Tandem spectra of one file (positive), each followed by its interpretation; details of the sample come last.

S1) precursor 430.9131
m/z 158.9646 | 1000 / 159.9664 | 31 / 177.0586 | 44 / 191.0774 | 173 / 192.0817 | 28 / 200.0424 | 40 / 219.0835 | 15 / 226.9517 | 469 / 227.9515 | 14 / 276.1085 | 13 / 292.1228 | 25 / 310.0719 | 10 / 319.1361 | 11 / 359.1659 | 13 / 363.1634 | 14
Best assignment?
Probably not a sample metabolite as such: salt cluster ion, C6O6F9Na4+. Estimated probability 0.95. Retention 55 s.

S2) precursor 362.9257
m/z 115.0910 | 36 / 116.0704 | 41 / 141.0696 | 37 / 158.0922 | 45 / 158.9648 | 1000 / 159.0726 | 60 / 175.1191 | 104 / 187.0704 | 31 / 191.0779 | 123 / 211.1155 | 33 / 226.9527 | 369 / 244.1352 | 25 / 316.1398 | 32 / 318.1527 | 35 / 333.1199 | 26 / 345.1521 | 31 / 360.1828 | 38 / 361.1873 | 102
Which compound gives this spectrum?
Probably not a sample metabolite as such: salt cluster ion, C5HO6F6Na4+. Estimated probability 0.96. Retention 56 s.

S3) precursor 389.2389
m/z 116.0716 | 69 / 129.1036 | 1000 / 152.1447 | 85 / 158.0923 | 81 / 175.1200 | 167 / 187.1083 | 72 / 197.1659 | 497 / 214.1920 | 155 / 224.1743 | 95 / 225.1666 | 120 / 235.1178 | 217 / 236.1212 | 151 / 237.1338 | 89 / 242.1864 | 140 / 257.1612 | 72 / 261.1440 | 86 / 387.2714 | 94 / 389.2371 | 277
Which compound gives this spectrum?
C17H33N4O6+; most likely C17H32N4O6 as [M+H]+. No structure assigned. Retention 71 s.

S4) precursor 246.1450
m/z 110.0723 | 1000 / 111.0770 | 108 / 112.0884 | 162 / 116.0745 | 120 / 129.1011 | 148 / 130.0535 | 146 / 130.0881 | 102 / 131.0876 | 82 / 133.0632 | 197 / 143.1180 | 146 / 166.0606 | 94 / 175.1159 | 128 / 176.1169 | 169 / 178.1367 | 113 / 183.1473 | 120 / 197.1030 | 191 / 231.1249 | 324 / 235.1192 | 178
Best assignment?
C10H20N3O4+; most likely C10H19N3O4 as [M+H]+. No structure assigned. Retention 73 s.

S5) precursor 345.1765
m/z 106.0527 | 143 = C6H6N2+• / 127.0876 | 188 / 129.1027 | 259 = C6H13N2O+ / 130.0510 | 309 / 131.1184 | 193 = C6H15N2O+ / 143.1185 | 135 / 147.0762 | 527 = C5H11N2O3+ (C9H14N2O3 lost) / 155.0842 | 273 = C12H11+ (C2H14N4O6 lost) / 173.0933 | 323 = C10H11N3+• / 175.1211 | 124 / 187.1077 | 894 = C8H15N2O3+ (C6H10N2O3 lost) / 199.0727 | 137 = C11H9N3O+• / 208.0966 | 222 = C11H14NO3+ (C3H11N3O3 lost) / 216.0968 | 407 = C8H14N3O4+ (C6H11NO2 lost) / 217.0826 | 332 = C11H11N3O2+• / 227.1017 | 161 = C10H15N2O4+ (C4H10N2O2 lost) / 244.1296 | 1000 / 245.1315 | 155
What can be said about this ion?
C14H25N4O6+; most likely C14H24N4O6 as [M+H]+. No structure assigned. Estimated probability 0.80. Retention 76 s.

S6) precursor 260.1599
m/z 98.0633 | 78 / 102.0579 | 78 / 110.0727 | 239 / 129.1060 | 196 / 130.0519 | 1000 = C8H6N2+• / 130.0958 | 80 / 131.0538 | 76 / 141.0683 | 198 / 141.1012 | 77 = C7H13N2O+ (C4H9NO3 lost) / 147.0789 | 329 / 148.0782 | 104 / 156.0761 | 163 = C6H10N3O2+ (C5H12O2 lost) / 171.0772 | 78 / 181.0568 | 94 / 185.0988 | 132 / 195.1140 | 169 / 197.0934 | 437 / 198.1170 | 152
What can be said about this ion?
C11H22N3O4+; most likely C11H21N3O4 as [M+H]+. No structure assigned. Class: Carboxylic acids and derivatives. This scan alone may not settle the call. Estimated probability 0.90. Retention 78 s.

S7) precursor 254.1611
m/z 98.0626 | 60 / 110.0737 | 43 / 112.0853 | 18 / 125.0726 | 95 / 129.1031 | 14 / 156.0794 | 15 / 166.1352 | 42 / 167.1181 | 332 = C9H15N2O+ (C2H5N3O lost) / 168.1223 | 39 / 176.1203 | 17 / 194.1296 | 253 / 195.1132 | 1000 = C10H15N2O2+ (CH5N3 lost) / 196.1159 | 124 / 197.1174 | 20 / 220.1091 | 26 / 231.1244 | 23 / 237.1309 | 24 / 254.1622 | 99 = C11H20N5O2+ (precursor)
Identity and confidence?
[M+H]+ of C11H19N5O2; a weak lead is Verpacamide A, NC(N)=NCCCC1NC(=O)C2CCCN2C1=O or something close to it. This scan alone may not settle the call. Estimated probability 0.62. Retention 79 s.
Structure candidates for C11H19N5O2 [M+H]+, most likely first: Verpacamide A, NC(N)=NCCCC1NC(=O)C2CCCN2C1=O, p=62%; none of these, p=38%

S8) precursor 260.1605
m/z 110.0713 | 270 = C5H8N3+ (C6H14O4 lost) / 129.1008 | 92 = C6H13N2O+ (C5H9NO3 lost) / 130.0517 | 1000 = C8H6N2+• / 131.0569 | 177 / 136.0385 | 198 = C7H6NO2+ (C4H16N2O2 lost) / 141.0702 | 156 / 147.0769 | 255 = C5H11N2O3+ (C6H11NO lost) / 148.0571 | 108 / 162.1023 | 96 = C9H12N3+ (C2H10O4 lost) / 164.0357 | 99 / 165.0093 | 95 / 169.0972 | 189 = C8H13N2O2+ (C3H9NO2 lost) / 182.0444 | 86 / 185.0564 | 290 / 195.1158 | 125 / 197.0919 | 339 = C9H13N2O3+ (C2H9NO lost) / 197.1581 | 79 / 204.0831 | 108
Best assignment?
C11H22N3O4+; most likely C11H21N3O4 as [M+H]+. No structure assigned. This scan alone may not settle the call. Estimated probability 0.72. Retention 83 s.

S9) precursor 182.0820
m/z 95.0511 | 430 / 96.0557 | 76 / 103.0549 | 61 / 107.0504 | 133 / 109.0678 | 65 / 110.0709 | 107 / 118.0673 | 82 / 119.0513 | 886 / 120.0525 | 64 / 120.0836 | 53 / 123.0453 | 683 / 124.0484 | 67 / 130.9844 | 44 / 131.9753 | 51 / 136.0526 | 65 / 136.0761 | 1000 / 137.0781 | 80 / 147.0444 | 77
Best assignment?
Losses from the precursor: CH2O2 to 136.0761, C2H5NO2 to 107.0504. Small ions: 136.0761 C8H10NO+, 103.0549 C8H7+. Possible markers: 136.0761 (tyrosine immonium). Retention 84 s.

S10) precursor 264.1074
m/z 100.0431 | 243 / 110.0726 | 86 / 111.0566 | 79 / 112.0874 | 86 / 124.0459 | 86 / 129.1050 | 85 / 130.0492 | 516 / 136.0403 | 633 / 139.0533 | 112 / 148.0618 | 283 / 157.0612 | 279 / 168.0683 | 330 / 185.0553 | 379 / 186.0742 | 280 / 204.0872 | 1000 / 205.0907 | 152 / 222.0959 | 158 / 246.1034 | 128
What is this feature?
Ion formula C10H18NO7+; adduct and structure open. This scan alone may not settle the call. Retention 86 s.

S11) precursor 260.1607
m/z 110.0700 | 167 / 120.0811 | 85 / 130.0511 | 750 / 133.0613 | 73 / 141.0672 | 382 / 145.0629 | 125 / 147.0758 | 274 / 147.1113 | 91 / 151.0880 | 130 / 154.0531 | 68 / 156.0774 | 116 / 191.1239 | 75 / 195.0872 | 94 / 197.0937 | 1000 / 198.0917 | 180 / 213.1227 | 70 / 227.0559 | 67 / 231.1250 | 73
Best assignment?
Small ions: 147.0758 C5H11N2O3+, 120.0811 C8H10N+. Retention 89 s.

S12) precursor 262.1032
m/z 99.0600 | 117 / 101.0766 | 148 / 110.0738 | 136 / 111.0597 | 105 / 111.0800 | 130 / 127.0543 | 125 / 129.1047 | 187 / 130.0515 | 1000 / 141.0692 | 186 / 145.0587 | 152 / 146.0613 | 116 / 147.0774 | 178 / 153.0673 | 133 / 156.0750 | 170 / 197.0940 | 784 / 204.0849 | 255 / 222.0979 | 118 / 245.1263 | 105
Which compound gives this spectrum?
Ion formula probably C9H16N3O6+. This scan alone may not settle the call. Retention 92 s.

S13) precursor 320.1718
m/z 98.0630 | 77 / 107.0512 | 59 / 110.0734 | 75 / 134.0610 | 37 / 136.0772 | 92 / 155.0829 | 78 / 175.1202 | 37 / 188.1078 | 65 / 216.1020 | 117 = C13H14NO2+ (C2H8N4O lost) / 231.1240 | 52 = C12H15N4O+ (C3H7NO2 lost) / 233.1290 | 392 = C13H17N2O2+ (C2H5N3O lost) / 234.1308 | 61 / 260.1399 | 27 / 261.1233 | 1000 = C14H17N2O3+ (CH5N3 lost) / 262.1267 | 169 / 275.1409 | 35 / 303.1444 | 72 = C15H19N4O3+ (NH3 lost) / 320.1709 | 225 = C15H22N5O3+ (precursor)
What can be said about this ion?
Ion formula probably C15H22N5O3+. This scan alone may not settle the call. Estimated probability 0.54. Retention 106 s.

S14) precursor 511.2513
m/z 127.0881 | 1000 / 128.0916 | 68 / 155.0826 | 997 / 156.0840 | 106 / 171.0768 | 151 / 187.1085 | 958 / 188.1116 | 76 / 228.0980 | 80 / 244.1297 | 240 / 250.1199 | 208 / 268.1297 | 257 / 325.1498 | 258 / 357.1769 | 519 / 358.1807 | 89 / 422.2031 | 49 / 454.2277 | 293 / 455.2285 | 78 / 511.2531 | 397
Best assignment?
Ion formula C22H35N6O8+; adduct and structure open. Retention 107 s.

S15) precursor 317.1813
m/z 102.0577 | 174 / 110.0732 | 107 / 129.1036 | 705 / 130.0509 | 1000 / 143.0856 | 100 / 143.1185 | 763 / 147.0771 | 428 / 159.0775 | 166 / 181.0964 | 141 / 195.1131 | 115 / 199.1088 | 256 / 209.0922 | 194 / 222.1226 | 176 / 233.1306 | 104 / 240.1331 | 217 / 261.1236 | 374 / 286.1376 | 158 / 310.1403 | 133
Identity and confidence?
Losses from the precursor: CH5N to 286.1376. Retention 110 s.

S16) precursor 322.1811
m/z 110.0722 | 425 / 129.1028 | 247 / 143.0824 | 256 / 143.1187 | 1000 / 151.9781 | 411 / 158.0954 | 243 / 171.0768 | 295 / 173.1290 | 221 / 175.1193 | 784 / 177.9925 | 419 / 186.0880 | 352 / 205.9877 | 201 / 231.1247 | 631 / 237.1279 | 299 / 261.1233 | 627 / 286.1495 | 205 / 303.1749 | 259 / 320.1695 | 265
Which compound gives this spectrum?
Small ions: 158.0954 C11H12N+, 129.1028 C6H13N2O+. Retention 111 s.

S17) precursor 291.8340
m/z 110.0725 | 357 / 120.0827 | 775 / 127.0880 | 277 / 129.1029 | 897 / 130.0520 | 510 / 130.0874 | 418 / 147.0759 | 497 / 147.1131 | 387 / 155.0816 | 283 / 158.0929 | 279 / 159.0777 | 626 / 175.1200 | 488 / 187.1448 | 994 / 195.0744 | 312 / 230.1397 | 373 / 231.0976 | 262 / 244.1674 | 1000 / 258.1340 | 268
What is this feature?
No confident match or formula. Retention 115 s.

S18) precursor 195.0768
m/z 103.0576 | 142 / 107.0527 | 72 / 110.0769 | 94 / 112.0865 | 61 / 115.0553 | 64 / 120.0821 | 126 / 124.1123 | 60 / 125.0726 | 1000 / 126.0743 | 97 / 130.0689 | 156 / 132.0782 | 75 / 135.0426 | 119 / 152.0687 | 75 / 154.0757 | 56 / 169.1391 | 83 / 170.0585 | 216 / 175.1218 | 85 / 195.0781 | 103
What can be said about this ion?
Ion formula C9H11N2O3+; adduct and structure open. This scan alone may not settle the call. Some main peaks are unassigned, so the spectrum may be mixed. Retention 117 s.

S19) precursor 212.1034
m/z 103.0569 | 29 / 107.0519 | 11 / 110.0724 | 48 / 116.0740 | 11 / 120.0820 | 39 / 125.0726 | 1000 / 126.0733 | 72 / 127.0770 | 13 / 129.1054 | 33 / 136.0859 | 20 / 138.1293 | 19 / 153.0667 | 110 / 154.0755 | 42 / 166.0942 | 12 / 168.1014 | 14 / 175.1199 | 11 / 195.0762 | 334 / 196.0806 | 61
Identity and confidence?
Ion formula probably C9H14N3O3+. This ion alone may not settle the call. Some main peaks are unassigned, so the spectrum may be mixed. Retention 118 s.

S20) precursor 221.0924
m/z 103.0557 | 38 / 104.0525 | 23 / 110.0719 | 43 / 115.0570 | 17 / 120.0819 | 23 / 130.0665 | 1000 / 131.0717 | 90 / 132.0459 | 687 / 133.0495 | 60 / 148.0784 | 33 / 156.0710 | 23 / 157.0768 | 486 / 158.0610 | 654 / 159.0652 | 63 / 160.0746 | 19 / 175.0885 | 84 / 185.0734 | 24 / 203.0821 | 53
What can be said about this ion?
Ion formula C11H13N2O3+; adduct and structure open. This scan alone may not settle the call. Retention 119 s.

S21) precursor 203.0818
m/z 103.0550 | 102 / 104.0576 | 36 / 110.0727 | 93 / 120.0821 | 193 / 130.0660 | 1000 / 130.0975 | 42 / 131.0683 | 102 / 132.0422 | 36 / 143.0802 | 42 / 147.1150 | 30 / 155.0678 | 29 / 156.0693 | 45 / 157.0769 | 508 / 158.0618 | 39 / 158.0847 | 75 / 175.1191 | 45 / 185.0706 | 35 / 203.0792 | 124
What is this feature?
Ion formula probably C11H11N2O2+. This ion alone may not settle the call. Retention 121 s.

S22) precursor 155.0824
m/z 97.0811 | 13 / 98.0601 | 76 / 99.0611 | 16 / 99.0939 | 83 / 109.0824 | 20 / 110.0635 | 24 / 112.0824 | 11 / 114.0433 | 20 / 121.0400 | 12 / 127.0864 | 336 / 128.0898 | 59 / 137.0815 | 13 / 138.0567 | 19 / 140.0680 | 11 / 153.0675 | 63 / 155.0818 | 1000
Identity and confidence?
Losses from the precursor: CO to 127.0864. Small ions: 98.0601 C5H8NO+. Retention 125 s.

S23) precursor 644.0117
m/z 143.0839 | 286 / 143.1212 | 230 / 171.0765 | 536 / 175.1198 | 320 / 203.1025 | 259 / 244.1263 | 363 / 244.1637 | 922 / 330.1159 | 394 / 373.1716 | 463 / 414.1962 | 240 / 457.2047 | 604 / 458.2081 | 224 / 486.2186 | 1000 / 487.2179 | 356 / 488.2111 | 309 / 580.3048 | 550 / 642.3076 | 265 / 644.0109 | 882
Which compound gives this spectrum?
Unassigned. Retention 127 s.

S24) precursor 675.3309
m/z 199.1072 | 22 = C9H15N2O3+ / 215.1407 | 27 = C13H17N3+• / 226.1179 | 20 = C10H16N3O3+ / 227.1031 | 31 / 241.1293 | 118 = C10H17N4O3+ / 243.1333 | 25 / 259.0911 | 26 = C10H15N2O6+ / 269.1248 | 59 / 286.1504 | 26 / 483.2563 | 20 / 511.2522 | 26 / 528.2743 | 43 / 529.2651 | 39 / 546.2881 | 91 / 547.2902 | 20 / 658.3032 | 123 = C27H44N7O12+ (NH3 lost) / 659.3063 | 45 / 675.3311 | 1000 = C27H47N8O12+ (precursor)
Which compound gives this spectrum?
C27H47N8O12+; most likely C27H46N8O12 as [M+H]+. No structure assigned. Class: Polypeptides. Estimated probability 0.88. Retention 129 s.
Structure candidates for C27H46N8O12 [M+H]+, most likely first: CC(C)CC(NC(=O)C(CCC(=O)O)NC(=O)C(N)CCCN=C(N)N)C(=O)NC(CCC(=O)O)C(=O)NC(CCC(=O)O)C(=O)O, p=16%; CCC(C)C(NC(=O)C(CCC(=O)O)NC(=O)C(N)CCCNC(=N)N)C(=O)NC(CCC(=O)O)C(=O)NC(CCC(=O)O)C(=O)O (in silico), p=5%; none of these, p=79%

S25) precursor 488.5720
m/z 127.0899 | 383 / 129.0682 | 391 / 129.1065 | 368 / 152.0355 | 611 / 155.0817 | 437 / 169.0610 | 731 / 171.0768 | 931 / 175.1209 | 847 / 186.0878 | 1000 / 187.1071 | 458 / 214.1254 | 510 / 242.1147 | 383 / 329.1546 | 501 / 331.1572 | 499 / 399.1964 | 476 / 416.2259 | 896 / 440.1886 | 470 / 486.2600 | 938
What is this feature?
Unassigned. Retention 134 s.

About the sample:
Sample origin: Staphylococcus aureus
Acquired on: maXis
Sample metadata: strain: JE2; medium: BHI liquid medium; method: C18 reversed phase, ESI positive, maXis Q-TOF; treatment: monoculture; setting: anaerobic culture; material: culture supernatant XAD16 extract
Study: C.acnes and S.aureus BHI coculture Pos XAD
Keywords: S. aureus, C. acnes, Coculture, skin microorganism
